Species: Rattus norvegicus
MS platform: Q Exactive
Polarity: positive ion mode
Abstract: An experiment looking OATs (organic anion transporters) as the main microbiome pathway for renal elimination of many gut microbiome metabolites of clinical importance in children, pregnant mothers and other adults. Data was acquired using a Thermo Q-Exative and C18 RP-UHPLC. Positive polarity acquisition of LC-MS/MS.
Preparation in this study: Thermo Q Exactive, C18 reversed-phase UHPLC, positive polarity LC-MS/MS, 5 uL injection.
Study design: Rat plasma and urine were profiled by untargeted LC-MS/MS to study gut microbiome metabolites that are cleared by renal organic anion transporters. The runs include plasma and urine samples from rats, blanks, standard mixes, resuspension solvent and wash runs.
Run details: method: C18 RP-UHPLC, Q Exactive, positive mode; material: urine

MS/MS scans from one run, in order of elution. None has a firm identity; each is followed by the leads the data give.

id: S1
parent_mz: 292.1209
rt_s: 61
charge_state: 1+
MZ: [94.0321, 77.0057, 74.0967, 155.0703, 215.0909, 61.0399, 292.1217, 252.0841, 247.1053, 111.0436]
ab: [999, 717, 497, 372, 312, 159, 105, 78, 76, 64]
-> Tentative formulas, best first: C12H22NO5S+ 0.83. Top candidate: [M+H]+ of C12H21NO5S. Under C12H22NO5S+: assigned ions: 215.0909 C10H15O5+, 155.0703 C8H11O3+, 111.0436 C6H7O2+, 94.0321 C2H8NOS+, 77.0057 C2H5OS+, 74.0967 C4H12N+. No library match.

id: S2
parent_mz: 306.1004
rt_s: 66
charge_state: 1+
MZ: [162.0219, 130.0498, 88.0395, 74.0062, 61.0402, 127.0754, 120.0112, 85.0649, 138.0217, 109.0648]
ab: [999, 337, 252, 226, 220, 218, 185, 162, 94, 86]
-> Ion formula probably C12H20NO6S+.
Peak assignments: 74.0062 C2H4NS+; 85.0649 C5H9O+; 88.0395 C3H6NO2+; 109.0648 C7H9O+; 120.0112 C3H6NO2S+; 127.0754 C7H11O2+; 130.0498 C5H8NO3+; 138.0217 C3H8NO3S+; 162.0219 C5H8NO3S+

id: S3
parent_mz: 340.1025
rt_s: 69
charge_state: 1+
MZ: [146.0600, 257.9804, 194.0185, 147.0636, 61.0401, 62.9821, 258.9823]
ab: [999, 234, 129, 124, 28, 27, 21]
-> Likely formula C15H17NO8 ([M+H]+, ion C15H18NO8+).
Structure candidates for C15H17NO8 [M+H]+, most likely first: O=C(Oc1c(CO)[nH]c2ccccc12)C1OC(O)(CO)C(O)C1O: 0.39; something else: 0.61
Peak assignments: 146.0600 C9H8NO+

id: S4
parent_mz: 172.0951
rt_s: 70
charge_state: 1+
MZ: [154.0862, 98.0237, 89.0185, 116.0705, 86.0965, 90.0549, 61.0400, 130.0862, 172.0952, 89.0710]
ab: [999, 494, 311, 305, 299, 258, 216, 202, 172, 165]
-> Small ions: 154.0862 C8H12NO2+, 130.0862 C6H12NO2+, 116.0705 C5H10NO2+, 98.0237 C4H4NO2+, 90.0549 C3H8NO2+, 86.0965 C5H12N+. Possible markers: 86.0965 (leucine or isoleucine immonium). No formula scored well. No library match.

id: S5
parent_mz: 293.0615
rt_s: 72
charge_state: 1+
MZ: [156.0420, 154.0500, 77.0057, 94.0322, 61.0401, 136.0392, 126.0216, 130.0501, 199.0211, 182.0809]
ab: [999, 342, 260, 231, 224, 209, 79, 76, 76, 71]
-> Small ions: 130.0501 C5H8NO3+. Tentative formulas, best first: C9H13N2O9+ 0.48. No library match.

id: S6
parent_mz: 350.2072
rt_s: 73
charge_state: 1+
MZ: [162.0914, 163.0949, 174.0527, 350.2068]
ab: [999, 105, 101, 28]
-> Ion formula probably C18H28N3O4+.
Structure candidates for C18H27N3O4 [M+H]+, most likely first: 2-acetamido-6-[[4-(propylamino)benzoyl]amino]hexanoic acid, CCCNc1ccc(C(=O)NCCCCC(NC(C)=O)C(=O)O)cc1: 0.14; something else: 0.86
Peak assignments: 162.0914 C10H12NO+; 350.2068 C18H28N3O4+ (precursor)

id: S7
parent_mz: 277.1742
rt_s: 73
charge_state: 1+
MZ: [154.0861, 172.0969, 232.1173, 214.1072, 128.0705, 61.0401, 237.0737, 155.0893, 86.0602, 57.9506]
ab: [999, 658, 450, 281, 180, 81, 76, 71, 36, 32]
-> Precursor loses C2H7N to 232.1173. Small ions: 172.0969 C8H14NO3+, 128.0705 C6H10NO2+. Tentative formulas, best first: C12H25N2O5+ 0.13. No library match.

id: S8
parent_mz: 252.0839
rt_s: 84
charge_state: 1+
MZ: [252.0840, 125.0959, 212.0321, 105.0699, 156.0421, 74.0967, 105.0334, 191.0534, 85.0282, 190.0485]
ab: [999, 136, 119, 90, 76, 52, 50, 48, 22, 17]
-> Small ions: 125.0959 C8H13O+, 85.0282 C4H5O2+, 74.0967 C4H12N+. No formula scored well. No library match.

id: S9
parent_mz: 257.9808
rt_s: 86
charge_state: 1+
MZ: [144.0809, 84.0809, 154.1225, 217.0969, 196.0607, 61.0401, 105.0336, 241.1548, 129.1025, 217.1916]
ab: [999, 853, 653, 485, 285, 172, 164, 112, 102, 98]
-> No formula scored well. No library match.

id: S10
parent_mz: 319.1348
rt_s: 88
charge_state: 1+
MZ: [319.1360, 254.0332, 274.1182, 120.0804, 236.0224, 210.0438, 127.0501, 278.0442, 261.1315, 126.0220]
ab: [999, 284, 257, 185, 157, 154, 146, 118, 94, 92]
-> No formula scored well. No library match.

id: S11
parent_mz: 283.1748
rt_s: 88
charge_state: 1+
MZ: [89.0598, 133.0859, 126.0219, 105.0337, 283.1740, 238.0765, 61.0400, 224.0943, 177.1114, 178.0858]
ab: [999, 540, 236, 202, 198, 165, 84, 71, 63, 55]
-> Tentatively Hexaethylene glycol, OCCOCCOCCOCCOCCOCCO (C12H26O7, [M+H]+). This ion alone may not settle the call.
Peak assignments: 89.0598 C4H9O2+; 105.0337 C7H5O+; 133.0859 C6H13O3+; 177.1114 C8H17O4+; 283.1740 C12H27O7+ (precursor)

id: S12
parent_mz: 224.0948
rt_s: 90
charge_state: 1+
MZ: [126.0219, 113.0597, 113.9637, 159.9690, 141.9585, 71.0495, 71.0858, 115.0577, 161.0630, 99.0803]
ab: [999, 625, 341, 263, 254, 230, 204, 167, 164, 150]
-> [M+H]+ of C8H17NO4S; probably hexanoyltaurine, CCCCCC(=O)NCCS(=O)(=O)O or a near isomer. Class: Fatty Acyls.
Structure candidates for C8H17NO4S [M+H]+, most likely first: hexanoyltaurine, CCCCCC(=O)NCCS(=O)(=O)O: 0.11; something else: 0.89
Peak assignments: 71.0495 C4H7O+; 71.0858 C5H11+; 99.0803 C6H11O+; 113.0597 C6H9O2+; 115.0577 C6H11S+; 126.0219 C2H8NO3S+ loss of C6H10O; 161.0630 C7H13O2S+ loss of CH5NO2

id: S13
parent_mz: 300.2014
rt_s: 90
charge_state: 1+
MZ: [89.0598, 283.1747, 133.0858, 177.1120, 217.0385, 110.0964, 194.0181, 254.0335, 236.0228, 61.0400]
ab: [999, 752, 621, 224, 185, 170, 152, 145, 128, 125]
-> [M+NH4]+ of C12H26O7, probably Hexaethylene glycol, OCCOCCOCCOCCOCCOCCO. Class: Organooxygen compounds.
Structure candidates for C12H26O7 [M+NH4]+, most likely first: Hexaethylene glycol, OCCOCCOCCOCCOCCOCCO: 0.89; something else: 0.11
Peak assignments: 89.0598 C4H9O2+; 133.0858 C6H13O3+; 283.1747 C12H27O7+ loss of NH3

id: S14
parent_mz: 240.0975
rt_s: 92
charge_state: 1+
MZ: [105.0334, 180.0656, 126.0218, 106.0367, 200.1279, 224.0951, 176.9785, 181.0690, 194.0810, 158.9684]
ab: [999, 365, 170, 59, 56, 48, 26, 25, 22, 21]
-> Ion formula probably C10H14N3O4+.
Structure candidates for C10H10N2O4 [M+NH4]+, most likely first: NC(=O)OC(=O)CNC(=O)c1ccccc1 (in silico): 0.13; something else: 0.87
Peak assignments: 105.0334 C7H5O+; 180.0656 C9H10NO3+ loss of CH4N2O

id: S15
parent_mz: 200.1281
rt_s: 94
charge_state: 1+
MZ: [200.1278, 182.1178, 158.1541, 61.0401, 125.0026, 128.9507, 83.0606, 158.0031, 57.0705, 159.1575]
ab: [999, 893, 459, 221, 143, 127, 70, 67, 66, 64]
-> Likely formula C10H17NO3 ([M+H]+, ion C10H18NO3+).

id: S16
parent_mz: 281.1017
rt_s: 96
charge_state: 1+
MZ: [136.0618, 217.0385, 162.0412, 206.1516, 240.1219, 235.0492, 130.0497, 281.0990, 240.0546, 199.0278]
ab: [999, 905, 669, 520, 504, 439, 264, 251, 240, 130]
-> Small ions: 136.0618 C5H6N5+, 130.0497 C5H8NO3+. Possible markers: 136.0618 (protonated adenine). No formula scored well. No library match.

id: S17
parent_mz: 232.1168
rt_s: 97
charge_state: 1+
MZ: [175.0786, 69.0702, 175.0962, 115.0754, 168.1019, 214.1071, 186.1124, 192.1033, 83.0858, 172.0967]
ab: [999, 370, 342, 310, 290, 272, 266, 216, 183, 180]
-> Ion formula probably C10H18NO5+. Class: Carboxylic acids and derivatives.
Peak assignments: 69.0702 C5H9+; 83.0858 C6H11+; 115.0754 C6H11O2+; 168.1019 C9H14NO2+ loss of CH2O2 + H2O; 172.0967 C8H14NO3+ loss of C2H4O2; 175.0962 C8H15O4+ loss of C2H3NO; 186.1124 C9H16NO3+ loss of CH2O2; 214.1071 C10H16NO4+ loss of H2O

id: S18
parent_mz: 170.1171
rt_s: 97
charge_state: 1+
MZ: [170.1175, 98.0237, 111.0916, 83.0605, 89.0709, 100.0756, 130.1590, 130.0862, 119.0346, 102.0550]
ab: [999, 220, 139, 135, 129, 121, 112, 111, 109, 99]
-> Ion formula probably C9H16NO2+.

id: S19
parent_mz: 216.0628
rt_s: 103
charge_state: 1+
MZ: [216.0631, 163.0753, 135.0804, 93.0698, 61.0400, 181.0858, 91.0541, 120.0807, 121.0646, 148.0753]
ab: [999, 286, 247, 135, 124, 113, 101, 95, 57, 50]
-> [M+Na]+ of C10H11NO3, probably Phenylacetylglycine, O=C(O)CNC(=O)Cc1ccccc1. Class: Carboxylic acids and derivatives. This ion alone may not settle the call.
Peak assignments: 91.0541 C7H7+ benzyl/tropylium; 93.0698 C7H9+; 120.0807 C8H10N+ loss of C2HNaO3; 121.0646 C8H9O+ loss of C2H2NNaO2; 135.0804 C9H11O+ loss of CNNaO2; 148.0753 C9H10NO+ loss of CHNaO2; 163.0753 C10H11O2+ loss of NNaO; 216.0631 C10H11NNaO3+ (precursor)

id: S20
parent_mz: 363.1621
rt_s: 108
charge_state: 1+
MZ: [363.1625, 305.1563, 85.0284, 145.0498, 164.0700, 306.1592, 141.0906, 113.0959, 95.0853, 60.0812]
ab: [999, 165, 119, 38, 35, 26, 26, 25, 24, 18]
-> Small ions: 113.0959 C7H13O+, 95.0853 C7H11+, 85.0284 C4H5O2+, 60.0812 C3H10N+. Possible markers: 85.0284 (the acylcarnitine marker). No formula scored well. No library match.

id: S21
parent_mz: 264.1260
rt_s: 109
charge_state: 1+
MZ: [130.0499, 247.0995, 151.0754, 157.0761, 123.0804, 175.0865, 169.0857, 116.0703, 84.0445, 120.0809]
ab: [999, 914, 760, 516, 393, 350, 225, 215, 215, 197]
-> Ion formula probably C11H22NO4S+.
Peak assignments: 84.0445 C4H6NO+; 116.0703 C5H10NO2+; 120.0809 C8H10N+; 123.0804 C8H11O+; 130.0499 C5H8NO3+; 151.0754 C9H11O2+; 169.0857 C9H13O3+ loss of C2H9NOS; 247.0995 C11H19O4S+ loss of NH3

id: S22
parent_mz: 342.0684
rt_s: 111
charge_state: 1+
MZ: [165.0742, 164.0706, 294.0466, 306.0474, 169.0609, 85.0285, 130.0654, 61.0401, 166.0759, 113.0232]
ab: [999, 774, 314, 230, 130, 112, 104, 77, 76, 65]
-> Precursor loses 2 H2O to 306.0474. Small ions: 169.0609 C7H9N2O3+, 130.0654 C9H8N+, 113.0232 C5H5O3+, 85.0285 C4H5O2+. Tentative formulas, best first: C11H12N5O8+ 0.14. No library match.

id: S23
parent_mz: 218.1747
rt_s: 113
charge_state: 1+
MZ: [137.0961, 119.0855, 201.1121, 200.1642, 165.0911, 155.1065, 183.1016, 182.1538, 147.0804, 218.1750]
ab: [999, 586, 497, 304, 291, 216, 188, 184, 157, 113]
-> Likely formula C11H23NO3 ([M+H]+, ion C11H24NO3+).
Peak assignments: 119.0855 C9H11+ loss of C2H13NO3; 137.0961 C9H13O+ loss of C2H11NO2; 155.1065 C9H15O2+ loss of C2H9NO; 182.1538 C11H20NO+ loss of 2 H2O; 200.1642 C11H22NO2+ loss of H2O; 218.1750 C11H24NO3+ (precursor)

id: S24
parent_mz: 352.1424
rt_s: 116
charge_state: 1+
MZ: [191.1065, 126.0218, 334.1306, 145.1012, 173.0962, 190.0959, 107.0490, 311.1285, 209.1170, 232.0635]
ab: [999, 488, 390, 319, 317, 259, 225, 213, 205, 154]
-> Likely formula C14H25NO7S ([M+H]+, ion C14H26NO7S+).
Peak assignments: 107.0490 C7H7O+; 126.0218 C2H8NO3S+; 145.1012 C11H13+; 173.0962 C12H13O+; 191.1065 C12H15O2+; 209.1170 C12H17O3+; 232.0635 C9H14NO4S+; 334.1306 C14H24NO6S+ loss of H2O

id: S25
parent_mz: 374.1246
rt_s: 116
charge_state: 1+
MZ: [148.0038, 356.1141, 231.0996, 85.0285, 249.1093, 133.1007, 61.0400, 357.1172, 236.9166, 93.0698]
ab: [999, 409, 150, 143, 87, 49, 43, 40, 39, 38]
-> Ion formula probably C14H25NNaO7S+.
Peak assignments: 85.0285 C4H5O2+; 133.1007 C10H13+; 249.1093 C12H18NaO4+; 356.1141 C14H23NNaO6S+ loss of H2O

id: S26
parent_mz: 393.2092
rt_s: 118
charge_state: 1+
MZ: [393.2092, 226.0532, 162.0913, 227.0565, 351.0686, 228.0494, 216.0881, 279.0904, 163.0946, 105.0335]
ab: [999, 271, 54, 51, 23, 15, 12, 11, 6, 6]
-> Composition C16H34NaO9+; not identified further. This ion alone may not settle the call.

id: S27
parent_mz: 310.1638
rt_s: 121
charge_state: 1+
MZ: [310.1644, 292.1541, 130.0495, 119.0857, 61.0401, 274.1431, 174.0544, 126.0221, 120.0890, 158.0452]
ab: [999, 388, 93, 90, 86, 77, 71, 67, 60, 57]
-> Composition C16H24NO5+; not identified further. This scan alone may not settle the call.
Peak assignments: 119.0857 C9H11+; 130.0495 C5H8NO3+; 158.0452 C6H8NO4+; 274.1431 C16H20NO3+ loss of 2 H2O; 292.1541 C16H22NO4+ loss of H2O; 310.1644 C16H24NO5+ (precursor)

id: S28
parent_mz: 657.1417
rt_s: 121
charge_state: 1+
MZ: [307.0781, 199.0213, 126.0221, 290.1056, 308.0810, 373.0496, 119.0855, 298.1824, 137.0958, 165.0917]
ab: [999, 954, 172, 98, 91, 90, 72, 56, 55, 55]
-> Small ions: 165.0917 C10H13O2+, 119.0855 C9H11+. No formula scored well. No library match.

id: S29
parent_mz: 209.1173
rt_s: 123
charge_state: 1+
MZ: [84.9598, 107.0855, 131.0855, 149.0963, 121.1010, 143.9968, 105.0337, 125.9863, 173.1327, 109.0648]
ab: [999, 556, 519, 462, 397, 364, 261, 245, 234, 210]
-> Composition C12H17O3+; not identified further.
Structure candidates, most likely first: 12-hydroxyjasmonic acid, O=C(O)CC1CCC(=O)C1CC=CCCO as [M+H-H2O]+: 0.05; 4'-hydroxyjasmonic acid, CC(O)C=CCC1C(=O)CCC1CC(=O)O as [M+H-H2O]+: 0.04; 2-[4-oxo-5-[(Z)-pent-2-enyl]cyclopent-2-en-1-yl]acetic acid, CCC=CCC1C(=O)C=CC1CC(=O)O as [M+H]+: 0.04; something else: 0.87
Peak assignments: 105.0337 C7H5O+; 107.0855 C8H11+; 109.0648 C7H9O+; 121.1010 C9H13+ loss of C3H4O3; 131.0855 C10H11+ loss of C2H6O3; 149.0963 C10H13O+ loss of C2H4O2

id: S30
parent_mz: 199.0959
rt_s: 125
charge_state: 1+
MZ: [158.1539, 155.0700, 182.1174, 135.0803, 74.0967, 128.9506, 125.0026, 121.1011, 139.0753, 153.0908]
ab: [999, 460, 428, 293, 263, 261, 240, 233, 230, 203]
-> Ion formula probably C10H15O4+. Much of the strong signal is not assigned to this ion.
